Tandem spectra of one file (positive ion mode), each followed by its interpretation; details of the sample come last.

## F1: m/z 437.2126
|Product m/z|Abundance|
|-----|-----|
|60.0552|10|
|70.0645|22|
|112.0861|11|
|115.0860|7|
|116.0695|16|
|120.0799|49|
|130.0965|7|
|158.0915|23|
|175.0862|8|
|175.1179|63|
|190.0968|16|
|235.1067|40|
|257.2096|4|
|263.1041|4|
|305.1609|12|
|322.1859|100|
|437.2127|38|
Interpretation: [M+H]+ of C19H28N6O6; probably Asp-Phe-Arg, NC(N)=NCCCC(NC(=O)C(Cc1ccccc1)NC(=O)C(N)CC(=O)O)C(=O)O or a near isomer. Class: Polypeptides. Elutes at 5.3 min.
Candidates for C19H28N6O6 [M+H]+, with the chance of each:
- Asp-Phe-Arg, NC(N)=NCCCC(NC(=O)C(Cc1ccccc1)NC(=O)C(N)CC(=O)O)C(=O)O 0.71
- something else 0.29
Peak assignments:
- 70.0645 C4H8N+
- 112.0861 C5H10N3+
- 115.0860 C5H11N2O+
- 116.0695 C5H10NO2+
- 120.0799 C8H10N+
- 130.0965 C5H12N3O+
- 158.0915 C6H12N3O2+
- 175.0862 C10H11N2O+
- 175.1179 C6H15N4O2+
- 190.0968 C10H12N3O+
- 235.1067 C12H15N2O3+
- 322.1859 C15H24N5O3+
- 437.2127 C19H29N6O6+ precursor

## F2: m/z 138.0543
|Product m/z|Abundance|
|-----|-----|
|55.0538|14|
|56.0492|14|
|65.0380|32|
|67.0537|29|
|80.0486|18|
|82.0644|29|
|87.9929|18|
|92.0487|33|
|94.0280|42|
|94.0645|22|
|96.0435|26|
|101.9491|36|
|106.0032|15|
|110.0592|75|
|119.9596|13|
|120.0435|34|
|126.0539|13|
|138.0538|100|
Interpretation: [M+H-H2O]+ of C7H9NO3; a weak lead is 1-(2-hydroxyethyl)pyrrole-2-carboxylic acid, O=C(O)c1cccn1CCO or something close to it. Elutes at 5.4 min.
Candidates, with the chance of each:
- 1-(2-hydroxyethyl)pyrrole-2-carboxylic acid, O=C(O)c1cccn1CCO as [M+H-H2O]+ 0.27
- 4,5-dihydro-1H-pyrano[3,4-b]pyrrol-7-one, O=C1OCCc2cc[nH]c21 as [M+H]+ 0.03
- something else 0.70
Peak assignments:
- 55.0538 C4H7+ (loss of C3HNO2)
- 56.0492 C3H6N+ (loss of C4H2O2)
- 65.0380 C5H5+ (loss of C2H3NO2)
- 67.0537 C5H7+ (loss of C2HNO2)
- 80.0486 C5H6N+ (loss of C2H2O2)
- 82.0644 C5H8N+ (loss of C2O2)
- 92.0487 C6H6N+ (loss of CH2O2)
- 94.0280 C5H4NO+ (loss of C2H4O)
- 94.0645 C6H8N+ (loss of CO2)
- 96.0435 C5H6NO+ (loss of C2H2O)
- 110.0592 C6H8NO+ (loss of CO)
- 120.0435 C7H6NO+ (loss of H2O)
- 138.0538 C7H8NO2+ precursor

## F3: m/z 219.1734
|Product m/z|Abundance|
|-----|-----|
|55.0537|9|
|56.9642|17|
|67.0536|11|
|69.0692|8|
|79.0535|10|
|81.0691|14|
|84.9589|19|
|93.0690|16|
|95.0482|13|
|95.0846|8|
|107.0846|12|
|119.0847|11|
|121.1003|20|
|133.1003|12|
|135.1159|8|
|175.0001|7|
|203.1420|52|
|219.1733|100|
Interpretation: Low-mass fragments fit 135.1159 C10H15+, 133.1003 C10H13+, 121.1003 C9H13+, 119.0847 C9H11+, 107.0846 C8H11+, 95.0846 C7H11+, 95.0482 C6H7O+, 93.0690 C7H9+, 81.0691 C6H9+, 79.0535 C6H7+, 69.0692 C5H9+, 67.0536 C5H7+, 55.0537 C4H7+. No confident formula. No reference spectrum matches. Elutes at 5.4 min.

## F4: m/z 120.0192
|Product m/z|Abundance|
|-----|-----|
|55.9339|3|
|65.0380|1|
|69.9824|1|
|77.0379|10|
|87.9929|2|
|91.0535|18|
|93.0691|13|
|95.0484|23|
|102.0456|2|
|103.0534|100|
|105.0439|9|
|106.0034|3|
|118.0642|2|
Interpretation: No confident formula. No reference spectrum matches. Elutes at 5.4 min.

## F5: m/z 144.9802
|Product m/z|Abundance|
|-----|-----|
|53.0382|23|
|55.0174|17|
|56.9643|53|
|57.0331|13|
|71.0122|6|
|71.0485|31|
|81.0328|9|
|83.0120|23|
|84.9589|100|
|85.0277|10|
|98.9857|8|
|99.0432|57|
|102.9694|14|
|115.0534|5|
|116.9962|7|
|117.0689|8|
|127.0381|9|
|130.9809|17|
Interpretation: Precursor loses C2H2O to 102.9694, C2H4O2 to 84.9589. Low-mass fragments fit 83.0120 C4H3O2+. No confident formula. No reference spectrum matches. Elutes at 5.4 min.

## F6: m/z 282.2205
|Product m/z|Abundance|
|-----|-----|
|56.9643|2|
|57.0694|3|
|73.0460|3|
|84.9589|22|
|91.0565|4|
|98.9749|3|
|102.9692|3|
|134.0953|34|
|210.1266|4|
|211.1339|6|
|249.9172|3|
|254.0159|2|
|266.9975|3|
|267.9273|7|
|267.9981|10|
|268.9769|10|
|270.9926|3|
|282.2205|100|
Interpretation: Composition C20H28N+; not identified further. Elutes at 5.4 min.

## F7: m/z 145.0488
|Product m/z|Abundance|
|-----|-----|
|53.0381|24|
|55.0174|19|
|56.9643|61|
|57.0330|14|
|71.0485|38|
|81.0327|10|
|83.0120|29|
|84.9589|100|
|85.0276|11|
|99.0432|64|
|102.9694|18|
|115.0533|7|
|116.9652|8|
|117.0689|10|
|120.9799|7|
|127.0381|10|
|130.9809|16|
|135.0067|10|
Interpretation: Composition C6H9O4+; not identified further. Elutes at 5.5 min.
Peak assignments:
- 53.0381 C4H5+ (loss of C2H4O4)
- 55.0174 C3H3O+ (loss of C3H6O3)
- 57.0330 C3H5O+ (loss of C3H4O3)
- 71.0485 C4H7O+ (loss of C2H2O3)
- 81.0327 C5H5O+ (loss of CH2O2 + H2O)
- 83.0120 C4H3O2+ (loss of C2H6O2)
- 85.0276 C4H5O2+ (loss of C2H4O2)
- 99.0432 C5H7O2+ (loss of CH2O2)
- 127.0381 C6H7O3+ (loss of H2O)

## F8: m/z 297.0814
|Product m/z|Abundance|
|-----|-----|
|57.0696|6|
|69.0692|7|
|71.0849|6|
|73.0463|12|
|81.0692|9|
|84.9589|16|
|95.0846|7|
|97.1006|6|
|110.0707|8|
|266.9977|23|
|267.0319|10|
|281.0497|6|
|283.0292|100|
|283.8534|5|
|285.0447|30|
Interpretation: Low-mass fragments fit 110.0707 C5H8N3+, 95.0846 C7H11+, 81.0692 C6H9+, 71.0849 C5H11+, 69.0692 C5H9+, 57.0696 C4H9+. No confident formula. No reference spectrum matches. Elutes at 5.5 min.

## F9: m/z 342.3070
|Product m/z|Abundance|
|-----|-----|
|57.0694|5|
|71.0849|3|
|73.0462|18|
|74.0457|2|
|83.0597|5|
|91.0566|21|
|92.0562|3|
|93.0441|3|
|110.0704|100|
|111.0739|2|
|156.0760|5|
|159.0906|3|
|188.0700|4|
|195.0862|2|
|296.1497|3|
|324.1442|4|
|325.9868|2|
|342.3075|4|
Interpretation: Composition C21H41O3+; not identified further. What was isolated is the M+1 isotope of that ion. Elutes at 5.5 min.

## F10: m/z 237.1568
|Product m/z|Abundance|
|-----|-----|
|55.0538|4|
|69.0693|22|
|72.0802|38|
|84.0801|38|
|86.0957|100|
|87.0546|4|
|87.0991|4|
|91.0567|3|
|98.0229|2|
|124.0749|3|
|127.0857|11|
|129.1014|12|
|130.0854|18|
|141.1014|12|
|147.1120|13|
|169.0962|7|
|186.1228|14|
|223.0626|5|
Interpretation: Low-mass fragments fit 147.1120 C6H15N2O2+, 141.1014 C7H13N2O+, 130.0854 C6H12NO2+, 129.1014 C6H13N2O+, 127.0857 C6H11N2O+, 86.0957 C5H12N+, 84.0801 C5H10N+, 72.0802 C4H10N+, 69.0693 C5H9+. No confident formula. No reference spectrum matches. Elutes at 5.5 min.

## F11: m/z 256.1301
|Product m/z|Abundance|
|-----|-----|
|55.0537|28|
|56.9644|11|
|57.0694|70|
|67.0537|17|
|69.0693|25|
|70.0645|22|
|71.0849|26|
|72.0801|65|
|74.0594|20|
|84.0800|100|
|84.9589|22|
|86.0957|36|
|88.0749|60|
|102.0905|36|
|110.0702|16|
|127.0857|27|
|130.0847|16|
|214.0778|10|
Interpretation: Low-mass fragments fit 127.0857 C6H11N2O+, 110.0702 C5H8N3+, 102.0905 C5H12NO+, 88.0749 C4H10NO+, 86.0957 C5H12N+, 84.0800 C5H10N+, 74.0594 C3H8NO+, 72.0801 C4H10N+, 71.0849 C5H11+, 70.0645 C4H8N+, 69.0693 C5H9+, 67.0537 C5H7+, 57.0694 C4H9+, 55.0537 C4H7+. No confident formula. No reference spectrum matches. Elutes at 5.6 min.

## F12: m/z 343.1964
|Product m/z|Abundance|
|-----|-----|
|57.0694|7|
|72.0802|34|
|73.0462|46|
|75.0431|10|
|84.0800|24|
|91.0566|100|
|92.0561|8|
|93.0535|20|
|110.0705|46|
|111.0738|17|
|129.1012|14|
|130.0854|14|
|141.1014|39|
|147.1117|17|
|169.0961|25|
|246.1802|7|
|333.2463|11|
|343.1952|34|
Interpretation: Tentative composition C15H27N4O5+. May be an in-source fragment. Elutes at 5.6 min.
Peak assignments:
- 57.0694 C4H9+
- 72.0802 C4H10N+
- 75.0431 C3H7O2+
- 84.0800 C5H10N+
- 93.0535 C3H9O3+
- 110.0705 C5H8N3+
- 129.1012 C6H13N2O+
- 130.0854 C6H12NO2+
- 141.1014 C7H13N2O+
- 147.1117 C6H15N2O2+
- 169.0961 C8H13N2O2+
- 246.1802 C11H24N3O3+ (loss of C4H3NO2)
- 343.1952 C15H27N4O5+ precursor

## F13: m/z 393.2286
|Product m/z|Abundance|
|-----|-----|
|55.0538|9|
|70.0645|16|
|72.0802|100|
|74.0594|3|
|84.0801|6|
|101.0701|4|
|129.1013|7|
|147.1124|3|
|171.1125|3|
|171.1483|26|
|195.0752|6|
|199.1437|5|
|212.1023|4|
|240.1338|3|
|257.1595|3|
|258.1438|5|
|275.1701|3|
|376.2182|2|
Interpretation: Low-mass fragments fit 171.1483 C9H19N2O+, 129.1013 C6H13N2O+, 84.0801 C5H10N+, 72.0802 C4H10N+, 70.0645 C4H8N+, 55.0538 C4H7+. No confident formula. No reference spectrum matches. Elutes at 5.6 min.

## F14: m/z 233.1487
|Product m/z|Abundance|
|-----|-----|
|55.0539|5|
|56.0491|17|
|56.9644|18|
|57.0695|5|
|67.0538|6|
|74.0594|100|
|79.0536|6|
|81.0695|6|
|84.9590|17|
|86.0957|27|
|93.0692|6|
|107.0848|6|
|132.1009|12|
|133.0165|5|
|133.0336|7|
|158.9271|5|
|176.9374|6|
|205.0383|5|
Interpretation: C10H21N2O4+; most likely C10H20N2O4 as [M+H]+. No structure assigned. Class: Carboxylic acids and derivatives. Elutes at 5.7 min.
Candidates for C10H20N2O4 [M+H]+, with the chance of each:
- Threonylleucine, CC(C)CC(NC(=O)C(N)C(C)O)C(=O)O 0.13
- Thr-Ile, CCC(C)C(NC(=O)C(N)C(C)O)C(=O)O 0.05
- something else 0.82
Peak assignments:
- 55.0539 C4H7+
- 56.0491 C3H6N+
- 57.0695 C4H9+
- 67.0538 C5H7+
- 74.0594 C3H8NO+
- 79.0536 C6H7+
- 81.0695 C6H9+
- 86.0957 C5H12N+
- 93.0692 C7H9+
- 107.0848 C8H11+
- 132.1009 C6H14NO2+

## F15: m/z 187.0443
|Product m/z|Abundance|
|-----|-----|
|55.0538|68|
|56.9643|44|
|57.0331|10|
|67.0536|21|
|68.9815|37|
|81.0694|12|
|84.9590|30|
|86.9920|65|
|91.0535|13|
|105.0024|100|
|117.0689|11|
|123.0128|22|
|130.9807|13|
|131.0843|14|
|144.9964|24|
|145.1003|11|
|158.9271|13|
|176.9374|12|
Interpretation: Precursor loses C3H6 to 144.9964, C4H8 to 130.9807. No confident formula. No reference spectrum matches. Elutes at 5.7 min.

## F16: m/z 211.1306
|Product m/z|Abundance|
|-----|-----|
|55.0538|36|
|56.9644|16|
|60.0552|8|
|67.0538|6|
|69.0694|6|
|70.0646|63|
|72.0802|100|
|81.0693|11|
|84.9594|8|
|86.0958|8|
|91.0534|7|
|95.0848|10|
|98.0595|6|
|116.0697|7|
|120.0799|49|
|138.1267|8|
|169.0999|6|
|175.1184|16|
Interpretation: Low-mass fragments fit 138.1267 C9H16N+, 95.0848 C7H11+, 91.0534 C7H7+, 86.0958 C5H12N+, 81.0693 C6H9+, 72.0802 C4H10N+, 69.0694 C5H9+, 67.0538 C5H7+, 55.0538 C4H7+. No confident formula. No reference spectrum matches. Elutes at 5.7 min.

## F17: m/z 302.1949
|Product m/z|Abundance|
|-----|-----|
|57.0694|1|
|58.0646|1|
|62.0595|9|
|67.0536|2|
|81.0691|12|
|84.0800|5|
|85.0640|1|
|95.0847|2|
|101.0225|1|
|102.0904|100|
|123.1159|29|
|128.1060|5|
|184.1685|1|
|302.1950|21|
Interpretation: Tentatively CC1(C)CC(OC(=O)CCC(=O)O)CC(C)(C)N1CCO (C15H27NO5, [M+H]+). Elutes at 5.8 min.
Candidates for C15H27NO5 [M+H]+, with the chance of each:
- CC1(C)CC(OC(=O)CCC(=O)O)CC(C)(C)N1CCO 0.65
- CC1(C)CC(O)CC(C)(C)N1CCOC(=O)CCC(=O)O 0.05
- CCON1C(C)(C)CC(OC(=O)CCC(=O)O)CC1(C)C 0.04
- CC(O)N1C(C)(C)CC(OC(=O)CCC(=O)O)CC1(C)C 0.03
- something else 0.23
Peak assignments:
- 62.0595 C2H8NO+
- 81.0691 C6H9+
- 84.0800 C5H10N+
- 102.0904 C5H12NO+
- 123.1159 C9H15+
- 128.1060 C7H14NO+
- 302.1950 C15H28NO5+ precursor

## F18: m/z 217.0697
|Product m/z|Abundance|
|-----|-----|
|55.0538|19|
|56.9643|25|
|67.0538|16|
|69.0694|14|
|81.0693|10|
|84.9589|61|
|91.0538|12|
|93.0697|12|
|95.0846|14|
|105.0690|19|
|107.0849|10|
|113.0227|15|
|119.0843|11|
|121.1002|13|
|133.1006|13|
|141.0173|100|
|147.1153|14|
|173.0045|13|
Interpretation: Low-mass fragments fit 141.0173 C6H5O4+, 113.0227 C5H5O3+, 93.0697 C7H9+, 81.0693 C6H9+, 69.0694 C5H9+, 67.0538 C5H7+, 55.0538 C4H7+. No confident formula. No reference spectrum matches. Elutes at 5.8 min.

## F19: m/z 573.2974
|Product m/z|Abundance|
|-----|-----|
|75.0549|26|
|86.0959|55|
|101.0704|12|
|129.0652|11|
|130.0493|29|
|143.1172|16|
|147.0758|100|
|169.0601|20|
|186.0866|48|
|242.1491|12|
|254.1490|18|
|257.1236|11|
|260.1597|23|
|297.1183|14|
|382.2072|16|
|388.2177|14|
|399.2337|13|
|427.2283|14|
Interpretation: [M+H]+ of C23H40N8O9; a weak lead is CCC(C)C(NC(=O)CNC(=O)C(N)CCC(N)=O)C(=O)NC(C)C(=O)NCC(=O)NC(CCC(N)=O)C(=O)O or something close to it. Class: Polypeptides. Elutes at 5.8 min.
Peak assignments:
- 75.0549 C2H7N2O+
- 86.0959 C5H12N+
- 101.0704 C4H9N2O+
- 129.0652 C5H9N2O2+
- 130.0493 C5H8NO3+
- 143.1172 C7H15N2O+
- 147.0758 C5H11N2O3+
- 169.0601 C7H9N2O3+
- 186.0866 C7H12N3O3+
- 242.1491 C11H20N3O3+
- 257.1236 C11H13N8+
- 260.1597 C12H18N7+
- 297.1183 C13H13N8O+

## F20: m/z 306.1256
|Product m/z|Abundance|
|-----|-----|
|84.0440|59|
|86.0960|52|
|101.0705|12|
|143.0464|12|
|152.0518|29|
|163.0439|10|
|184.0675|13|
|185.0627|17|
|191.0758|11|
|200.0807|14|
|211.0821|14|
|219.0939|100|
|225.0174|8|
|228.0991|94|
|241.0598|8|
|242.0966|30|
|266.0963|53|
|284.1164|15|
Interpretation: Low-mass fragments fit 101.0705 C4H9N2O+, 86.0960 C5H12N+, 84.0440 C4H6NO+. No confident formula. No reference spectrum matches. Elutes at 5.8 min.

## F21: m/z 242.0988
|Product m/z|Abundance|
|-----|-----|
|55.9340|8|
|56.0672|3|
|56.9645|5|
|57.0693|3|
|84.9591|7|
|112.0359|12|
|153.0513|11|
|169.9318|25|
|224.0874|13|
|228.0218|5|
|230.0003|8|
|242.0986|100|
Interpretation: [M+Na]+ of C9H17NO5, probably pantothenic acid, CC(C)(CO)C(O)C(=O)NCCC(=O)O. Elutes at 5.9 min.

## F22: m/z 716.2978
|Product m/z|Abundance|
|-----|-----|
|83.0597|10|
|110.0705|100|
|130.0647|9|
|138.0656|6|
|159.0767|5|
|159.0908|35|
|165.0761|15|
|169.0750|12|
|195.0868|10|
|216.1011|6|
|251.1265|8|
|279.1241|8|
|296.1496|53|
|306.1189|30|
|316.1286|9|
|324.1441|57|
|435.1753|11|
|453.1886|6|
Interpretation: [M+H]+ of C31H41N9O11; a weak lead is CC(NC(=O)C(CO)NC(=O)C(CCC(=O)O)NC(=O)C(Cc1c[nH]c2ccccc12)NC(=O)C(N)Cc1cnc[nH]1)C(=O)NC(CO)C(=O)O or something close to it. Class: Polypeptides. Elutes at 5.9 min.
Candidates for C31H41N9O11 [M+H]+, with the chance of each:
- CC(NC(=O)C(CO)NC(=O)C(CCC(=O)O)NC(=O)C(Cc1c[nH]c2ccccc12)NC(=O)C(N)Cc1cnc[nH]1)C(=O)NC(CO)C(=O)O 0.18
- something else 0.82
Peak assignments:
- 83.0597 C4H7N2+
- 110.0705 C5H8N3+
- 130.0647 C9H8N+
- 138.0656 C6H8N3O+
- 159.0908 C10H11N2+
- 165.0761 C7H9N4O+
- 169.0750 C11H9N2+
- 195.0868 C8H11N4O2+
- 216.1011 C13H14NO2+
- 296.1496 C18H20N2O2+•
- 306.1189 C14H12N9+
- 316.1286 C17H14N7+

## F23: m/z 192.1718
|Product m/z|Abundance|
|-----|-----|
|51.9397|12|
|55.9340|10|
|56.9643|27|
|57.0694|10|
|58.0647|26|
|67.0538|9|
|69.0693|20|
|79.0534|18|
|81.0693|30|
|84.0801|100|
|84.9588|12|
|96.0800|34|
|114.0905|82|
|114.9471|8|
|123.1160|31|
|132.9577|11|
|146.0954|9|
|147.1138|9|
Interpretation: Low-mass fragments fit 123.1160 C9H15+, 84.0801 C5H10N+, 69.0693 C5H9+, 58.0647 C3H8N+, 57.0694 C4H9+. No confident formula. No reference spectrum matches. Elutes at 5.9 min.

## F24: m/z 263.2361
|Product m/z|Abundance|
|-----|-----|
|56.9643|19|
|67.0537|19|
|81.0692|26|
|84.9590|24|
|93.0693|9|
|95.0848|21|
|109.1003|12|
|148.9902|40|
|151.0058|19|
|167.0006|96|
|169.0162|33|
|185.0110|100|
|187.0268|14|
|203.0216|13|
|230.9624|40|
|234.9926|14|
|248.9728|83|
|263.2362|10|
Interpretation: Composition C18H31O+; not identified further. This scan alone may not settle the call. Some main peaks are unassigned, so the spectrum may be mixed. Elutes at 6.0 min.

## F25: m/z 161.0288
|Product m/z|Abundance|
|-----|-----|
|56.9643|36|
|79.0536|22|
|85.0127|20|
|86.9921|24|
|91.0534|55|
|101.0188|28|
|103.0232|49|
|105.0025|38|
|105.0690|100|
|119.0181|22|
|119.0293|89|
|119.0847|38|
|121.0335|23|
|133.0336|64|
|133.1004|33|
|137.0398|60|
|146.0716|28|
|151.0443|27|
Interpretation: Precursor loses CO to 133.0336, C2H2O to 119.0181. No confident formula. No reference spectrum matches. Elutes at 6.0 min.

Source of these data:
Source: Homo sapiens
Acquired on: Orbitrap Fusion Lumos
Preparation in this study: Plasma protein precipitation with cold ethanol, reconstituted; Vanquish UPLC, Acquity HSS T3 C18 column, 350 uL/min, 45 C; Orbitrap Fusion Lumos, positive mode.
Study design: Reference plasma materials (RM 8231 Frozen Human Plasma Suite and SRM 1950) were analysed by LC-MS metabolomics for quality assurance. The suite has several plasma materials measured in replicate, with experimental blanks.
Extract: cold ethanol protein precipitation
Material: plasma (NIST RM 8231 suite)
Method: C18 HSS T3, positive mode
Group: suite 3 material B
Data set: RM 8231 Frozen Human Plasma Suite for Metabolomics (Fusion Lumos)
